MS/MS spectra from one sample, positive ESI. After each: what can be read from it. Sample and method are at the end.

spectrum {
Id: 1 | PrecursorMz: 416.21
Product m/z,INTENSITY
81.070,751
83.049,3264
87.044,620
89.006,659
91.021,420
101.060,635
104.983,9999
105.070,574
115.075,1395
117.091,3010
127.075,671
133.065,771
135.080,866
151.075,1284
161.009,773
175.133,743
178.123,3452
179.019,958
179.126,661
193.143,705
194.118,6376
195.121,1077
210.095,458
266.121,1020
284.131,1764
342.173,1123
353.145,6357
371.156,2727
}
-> Small ions: 151.075 C9H11O2+, 135.080 C9H11O+, 127.075 C7H11O2+, 117.091 C6H13O2+, 115.075 C6H11O2+, 105.070 C8H9+, 101.060 C5H9O2+, 87.044 C4H7O2+, 83.049 C5H7O+, 81.070 C6H9+. Retention time: 389 s.

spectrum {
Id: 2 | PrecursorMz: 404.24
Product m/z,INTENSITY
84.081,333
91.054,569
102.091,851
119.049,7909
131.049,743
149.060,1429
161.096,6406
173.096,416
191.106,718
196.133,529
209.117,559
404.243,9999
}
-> Small ions: 102.091 C5H12NO+, 91.054 C7H7+. Retention time: 392 s.

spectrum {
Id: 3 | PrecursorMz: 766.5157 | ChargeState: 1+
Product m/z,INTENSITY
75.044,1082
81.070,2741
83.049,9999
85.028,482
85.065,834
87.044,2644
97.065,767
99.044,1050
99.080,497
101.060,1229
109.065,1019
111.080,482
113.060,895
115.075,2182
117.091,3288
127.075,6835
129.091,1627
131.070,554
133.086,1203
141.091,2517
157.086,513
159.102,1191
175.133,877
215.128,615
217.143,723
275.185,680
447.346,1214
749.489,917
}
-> Small ions: 159.102 C8H15O3+, 157.086 C8H13O3+, 141.091 C8H13O2+, 133.086 C6H13O3+, 131.070 C6H11O3+, 129.091 C7H13O2+, 127.075 C7H11O2+, 117.091 C6H13O2+, 115.075 C6H11O2+, 113.060 C6H9O2+, 109.065 C7H9O+, 101.060 C5H9O2+, 99.044 C5H7O2+, 97.065 C6H9O+, 87.044 C4H7O2+, 85.065 C5H9O+, 83.049 C5H7O+, 81.070 C6H9+, 75.044 C3H7O2+. Retention time: 405 s.

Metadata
Source given for the study: environmental samples
Acquired on: Q Exactive
Preparation in this study: Dissolved organic matter extracted by solid phase extraction (PPL); untargeted LC-MS/MS on a Q Exactive.
Material: coral reef dissolved organic matter (PPL extract)
Setting: coral reef incubation experiment
Extract: solid phase extraction PPL
Study: Coral reef DOM - REACTOME Hawaii 2017
Accession: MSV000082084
